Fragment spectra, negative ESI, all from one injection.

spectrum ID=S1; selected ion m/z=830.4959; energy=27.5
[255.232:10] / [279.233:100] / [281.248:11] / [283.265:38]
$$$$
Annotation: Probably PS 40:8, C46H74NO10P, as [M-H]-.
Peak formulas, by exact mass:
  281.248 = C18H33O2-
  279.233 = C18H31O2-
  255.232 = C16H31O2-

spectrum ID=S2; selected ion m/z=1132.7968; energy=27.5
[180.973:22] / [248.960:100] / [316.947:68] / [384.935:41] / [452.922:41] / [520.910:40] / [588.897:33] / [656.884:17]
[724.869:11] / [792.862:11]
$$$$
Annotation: Likely salt cluster ion: C17H15O32F3Na15-.

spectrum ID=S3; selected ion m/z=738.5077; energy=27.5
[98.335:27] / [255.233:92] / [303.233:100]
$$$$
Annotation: C41H73NO8P-; most likely C41H74NO8P as [M-H]-. No structure assigned. Class: Glycerophospholipids.
Peak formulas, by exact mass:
  303.233 = C20H31O2-
  255.233 = C16H31O2-
